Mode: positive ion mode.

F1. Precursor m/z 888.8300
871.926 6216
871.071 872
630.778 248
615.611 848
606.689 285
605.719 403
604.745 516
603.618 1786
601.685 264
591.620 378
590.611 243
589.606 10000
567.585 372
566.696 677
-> Ion formula probably C57H110NO5+. A better scan would help confirm this. Elutes at 4314 s.

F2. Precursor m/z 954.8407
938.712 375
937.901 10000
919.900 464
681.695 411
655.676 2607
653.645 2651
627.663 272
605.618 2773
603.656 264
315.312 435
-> Ion formula probably C61H112NO6+. Much of the strong signal is not assigned to this ion. Elutes at 4270 s.

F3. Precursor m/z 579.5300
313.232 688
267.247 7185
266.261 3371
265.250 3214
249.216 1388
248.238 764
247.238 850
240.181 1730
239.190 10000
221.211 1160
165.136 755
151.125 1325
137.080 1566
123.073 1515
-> Composition C37H71O4+; not identified further. A better scan would help confirm this. Elutes at 4294 s.

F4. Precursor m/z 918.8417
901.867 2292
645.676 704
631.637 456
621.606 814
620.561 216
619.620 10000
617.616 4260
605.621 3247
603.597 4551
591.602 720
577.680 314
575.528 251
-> Ion formula probably C58H112NO6+. A better scan would help confirm this. Elutes at 4313 s.

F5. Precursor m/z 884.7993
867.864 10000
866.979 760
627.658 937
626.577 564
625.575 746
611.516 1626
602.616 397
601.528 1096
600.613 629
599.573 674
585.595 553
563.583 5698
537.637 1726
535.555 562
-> Ion formula probably C57H106NO5+. A better scan would help confirm this. Elutes at 4261 s.

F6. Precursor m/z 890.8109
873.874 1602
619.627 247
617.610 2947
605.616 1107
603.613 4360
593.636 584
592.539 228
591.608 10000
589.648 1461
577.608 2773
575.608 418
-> Ion formula probably C56H108NO6+. Elutes at 4265 s.
Annotated peaks: 591.608 = C40H79O2+ | 575.608 = C40H79O+

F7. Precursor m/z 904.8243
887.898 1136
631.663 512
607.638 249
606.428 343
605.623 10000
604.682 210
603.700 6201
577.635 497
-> Ion formula probably C57H110NO6+. Elutes at 4289 s.
Annotated peaks: 605.623 = C41H81O2+

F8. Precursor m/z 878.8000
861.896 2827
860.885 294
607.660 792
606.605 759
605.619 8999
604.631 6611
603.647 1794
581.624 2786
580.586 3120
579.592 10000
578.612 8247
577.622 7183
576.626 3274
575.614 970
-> Ion formula probably C55H106NO6+. What was isolated is the M+2 isotope of that ion. Elutes at 4265 s.

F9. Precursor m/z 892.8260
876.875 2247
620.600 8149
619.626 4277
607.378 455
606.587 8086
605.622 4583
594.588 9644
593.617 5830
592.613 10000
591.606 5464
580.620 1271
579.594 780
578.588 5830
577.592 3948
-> Ion formula probably C56H110NO6+. A better scan would help confirm this. Elutes at 4304 s.

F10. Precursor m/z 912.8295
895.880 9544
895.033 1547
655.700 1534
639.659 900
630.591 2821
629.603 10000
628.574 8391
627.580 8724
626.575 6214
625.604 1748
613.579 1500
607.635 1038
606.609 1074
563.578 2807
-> Ion formula probably C59H110NO5+. A better scan would help confirm this. Elutes at 4296 s.
Annotated peaks: 630.591 = C42H78O3+• | 629.603 = C39H81O5+ | 628.574 = C42H76O3+• | 613.579 = C41H75NO2+• | 607.635 = C41H83O2+ | 606.609 = C44H78+•

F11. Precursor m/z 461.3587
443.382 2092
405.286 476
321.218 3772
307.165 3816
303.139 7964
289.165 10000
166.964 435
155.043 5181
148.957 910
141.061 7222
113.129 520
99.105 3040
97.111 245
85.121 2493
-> Ion formula probably C29H49O4+. A better scan would help confirm this. Much of the strong signal is not assigned to this ion. Elutes at 4297 s.

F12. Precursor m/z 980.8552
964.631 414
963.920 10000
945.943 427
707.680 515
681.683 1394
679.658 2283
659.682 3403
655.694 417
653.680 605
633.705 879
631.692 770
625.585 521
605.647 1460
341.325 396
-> Composition C63H114NO6+; not identified further. A better scan would help confirm this. Much of the strong signal is not assigned to this ion. Elutes at 4284 s.

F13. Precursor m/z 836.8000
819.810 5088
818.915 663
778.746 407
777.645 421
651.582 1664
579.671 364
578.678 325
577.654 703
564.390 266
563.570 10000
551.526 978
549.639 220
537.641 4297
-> Ion formula probably C53H106NO5+. Elutes at 4311 s.

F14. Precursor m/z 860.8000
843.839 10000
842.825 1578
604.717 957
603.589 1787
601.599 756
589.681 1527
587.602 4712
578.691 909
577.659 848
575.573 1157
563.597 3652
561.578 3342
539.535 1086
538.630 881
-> Ion formula probably C55H106NO5+. Elutes at 4272 s.

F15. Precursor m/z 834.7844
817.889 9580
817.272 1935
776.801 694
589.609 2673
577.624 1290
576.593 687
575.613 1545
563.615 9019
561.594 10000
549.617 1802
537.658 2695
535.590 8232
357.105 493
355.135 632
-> Ion formula probably C53H104NO5+. Elutes at 4271 s.

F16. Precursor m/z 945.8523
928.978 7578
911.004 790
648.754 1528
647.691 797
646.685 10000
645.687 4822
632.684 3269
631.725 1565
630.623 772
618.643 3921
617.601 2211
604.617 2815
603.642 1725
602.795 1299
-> Ion formula probably C59H113N2O6+. This ion alone may not settle the call. Elutes at 4303 s.

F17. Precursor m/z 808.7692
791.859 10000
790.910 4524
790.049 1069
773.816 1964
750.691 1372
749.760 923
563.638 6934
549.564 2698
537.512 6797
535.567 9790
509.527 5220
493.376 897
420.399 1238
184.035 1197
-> Ion formula probably C51H102NO5+. Elutes at 4275 s.

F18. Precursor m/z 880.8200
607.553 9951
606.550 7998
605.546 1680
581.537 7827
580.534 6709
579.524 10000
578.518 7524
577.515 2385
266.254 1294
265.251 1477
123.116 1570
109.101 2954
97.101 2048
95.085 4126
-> Ion formula probably C55H108NO6+. Class: Glycerolipids. What was isolated is the M+2 isotope of that ion. Elutes at 4277 s.

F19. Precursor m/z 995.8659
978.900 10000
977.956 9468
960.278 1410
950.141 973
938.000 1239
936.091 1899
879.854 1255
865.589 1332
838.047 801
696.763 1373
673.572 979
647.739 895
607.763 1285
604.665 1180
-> Ion formula probably C63H115N2O6+. This ion alone may not settle the call. Elutes at 4275 s.

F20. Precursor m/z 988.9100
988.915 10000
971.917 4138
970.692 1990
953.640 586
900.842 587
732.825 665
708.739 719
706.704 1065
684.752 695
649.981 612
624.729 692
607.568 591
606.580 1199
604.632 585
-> Ion formula probably C63H120NO6+. What was isolated is the M+2 isotope of that ion. Elutes at 4293 s.

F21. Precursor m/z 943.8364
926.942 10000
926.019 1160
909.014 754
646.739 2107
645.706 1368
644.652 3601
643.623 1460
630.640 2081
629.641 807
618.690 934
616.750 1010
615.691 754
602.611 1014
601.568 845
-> Ion formula probably C59H111N2O6+. This ion alone may not settle the call. Elutes at 4265 s.

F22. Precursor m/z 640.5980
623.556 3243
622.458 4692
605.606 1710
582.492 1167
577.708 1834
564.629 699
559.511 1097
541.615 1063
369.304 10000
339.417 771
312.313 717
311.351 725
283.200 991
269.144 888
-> Ion formula probably C43H78NO2+. A better scan would help confirm this. Elutes at 4307 s.

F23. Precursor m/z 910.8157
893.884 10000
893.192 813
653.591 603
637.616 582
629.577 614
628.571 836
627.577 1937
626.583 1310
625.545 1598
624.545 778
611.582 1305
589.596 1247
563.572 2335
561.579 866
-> Ion formula probably C59H108NO5+. This ion alone may not settle the call. Elutes at 4262 s.

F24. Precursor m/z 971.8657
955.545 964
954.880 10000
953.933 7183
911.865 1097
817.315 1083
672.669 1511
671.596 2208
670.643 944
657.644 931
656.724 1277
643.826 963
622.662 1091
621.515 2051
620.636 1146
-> Ion formula probably C61H115N2O6+. This ion alone may not settle the call. Elutes at 4291 s.

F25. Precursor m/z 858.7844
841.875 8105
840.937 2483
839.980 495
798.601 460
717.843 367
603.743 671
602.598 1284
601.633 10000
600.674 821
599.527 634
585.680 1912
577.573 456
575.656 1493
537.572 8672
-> Ion formula probably C55H104NO5+. A better scan would help confirm this. Elutes at 4262 s.

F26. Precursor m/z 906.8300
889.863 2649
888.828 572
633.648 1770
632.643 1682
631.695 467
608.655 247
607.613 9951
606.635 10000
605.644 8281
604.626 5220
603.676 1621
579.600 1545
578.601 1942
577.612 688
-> Ion formula probably C57H110NO6+. What was isolated is the M+2 isotope of that ion. Elutes at 4277 s.

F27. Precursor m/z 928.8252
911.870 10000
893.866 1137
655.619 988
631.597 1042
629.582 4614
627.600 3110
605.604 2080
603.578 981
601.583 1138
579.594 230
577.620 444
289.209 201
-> Ion formula probably C59H110NO6+. Elutes at 4261 s.

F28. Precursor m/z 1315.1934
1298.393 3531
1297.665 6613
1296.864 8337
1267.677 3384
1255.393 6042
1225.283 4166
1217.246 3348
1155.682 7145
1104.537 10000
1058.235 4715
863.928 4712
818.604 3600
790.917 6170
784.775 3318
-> Ion formula probably C90H156NO4+. This ion alone may not settle the call. Elutes at 4308 s.

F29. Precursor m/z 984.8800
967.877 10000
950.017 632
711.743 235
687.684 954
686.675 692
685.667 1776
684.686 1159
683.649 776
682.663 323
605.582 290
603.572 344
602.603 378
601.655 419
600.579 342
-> Ion formula probably C63H116NO6+. What was isolated is the M+2 isotope of that ion. Elutes at 4300 s.

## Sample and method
Organism or sample type: Mus musculus
Acquired on: LTQ Orbitrap Velos
This injection: method: lipidomics LC-MS/MS positive mode, LTQ Orbitrap Velos; material: lung; time: 7 days
Dataset: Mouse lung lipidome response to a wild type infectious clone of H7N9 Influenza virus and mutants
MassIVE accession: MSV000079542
